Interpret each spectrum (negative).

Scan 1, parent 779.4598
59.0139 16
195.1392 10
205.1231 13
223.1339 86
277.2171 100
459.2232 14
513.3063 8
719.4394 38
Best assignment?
Losses from the precursor: C2H4O2 to 719.4394. Low-mass fragments fit 59.0139 C2H3O2-. Energy setting: 27.5.

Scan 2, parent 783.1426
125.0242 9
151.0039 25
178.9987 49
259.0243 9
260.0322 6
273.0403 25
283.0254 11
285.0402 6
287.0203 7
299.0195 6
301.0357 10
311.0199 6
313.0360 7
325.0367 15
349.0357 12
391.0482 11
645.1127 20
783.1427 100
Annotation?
Tentative composition C36H31O20-. Energy setting: 27.5.
Peak formulas, by exact mass: 125.0242: C6H5O3- | 259.0243: C13H7O6- | 260.0322: C13H8O6-• | 273.0403: C14H9O6- | 285.0402: C15H9O6- | 301.0357: C15H9O7- | 313.0360: C16H9O7- | 325.0367: C17H9O7- | 783.1427: C36H31O20- precursor

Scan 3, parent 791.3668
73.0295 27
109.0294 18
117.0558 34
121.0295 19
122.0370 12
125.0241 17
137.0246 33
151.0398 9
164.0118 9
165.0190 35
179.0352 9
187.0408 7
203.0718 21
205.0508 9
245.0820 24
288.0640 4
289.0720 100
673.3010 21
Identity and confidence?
Low-mass fragments fit 165.0190 C8H5O4-, 151.0398 C8H7O3-, 125.0241 C6H5O3-, 117.0558 C5H9O3-, 109.0294 C6H5O2-, 73.0295 C3H5O2-. Energy setting: 27.5.

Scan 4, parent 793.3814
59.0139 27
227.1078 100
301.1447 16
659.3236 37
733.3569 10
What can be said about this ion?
Tentative composition C44H57O13-. Energy setting: 27.5.
Chance of each structure for C42H54O11 [M+CH3COO]-: CC(C)(c1ccc(OCC(O)CO)cc1)c1ccc(OCC(O)COC(CO)COc2ccc(C(C)(C)c3ccc(OCC(O)CO)cc3)cc2)cc1 (0.43) | something else (0.57)
Peak formulas, by exact mass: 59.0139: C2H3O2- | 227.1078: C15H15O2- | 301.1447: C18H21O4- | 659.3236: C39H47O9- loss of C5H10O4

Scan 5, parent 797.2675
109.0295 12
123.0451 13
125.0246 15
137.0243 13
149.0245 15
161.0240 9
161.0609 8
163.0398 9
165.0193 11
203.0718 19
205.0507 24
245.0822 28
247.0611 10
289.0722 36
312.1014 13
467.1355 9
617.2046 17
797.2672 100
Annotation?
Losses from the precursor: C6H12O6 to 617.2046. Low-mass fragments fit 125.0246 C6H5O3-, 123.0451 C7H7O2-, 109.0295 C6H5O2-. Energy setting: 27.5.

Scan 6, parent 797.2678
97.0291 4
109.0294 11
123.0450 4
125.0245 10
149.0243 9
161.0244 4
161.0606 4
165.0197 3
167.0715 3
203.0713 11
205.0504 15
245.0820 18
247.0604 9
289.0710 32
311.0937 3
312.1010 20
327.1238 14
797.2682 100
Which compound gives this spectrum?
Low-mass fragments fit 167.0715 C9H11O3-, 149.0243 C8H5O3-, 125.0245 C6H5O3-, 123.0450 C7H7O2-, 109.0294 C6H5O2-, 97.0291 C5H5O2-. Energy setting: 27.5.

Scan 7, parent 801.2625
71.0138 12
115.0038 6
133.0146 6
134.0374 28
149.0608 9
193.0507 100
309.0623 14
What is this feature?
Low-mass fragments fit 115.0038 C4H3O4-, 71.0138 C3H3O2-. Energy setting: 27.5.

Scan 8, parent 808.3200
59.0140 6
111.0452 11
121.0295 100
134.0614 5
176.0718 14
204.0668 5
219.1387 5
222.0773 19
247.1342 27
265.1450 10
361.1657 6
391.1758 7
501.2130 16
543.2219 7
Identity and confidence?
Low-mass fragments fit 111.0452 C6H7O2-, 59.0140 C2H3O2-. Energy setting: 27.5.

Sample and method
Source given for the study: Taxus wallichiana var. chinensis
Instrument: Q Exactive
Study: Reference metabolome of Taxus wallichiana var. chinensis, several tissues, redundant spectra removed
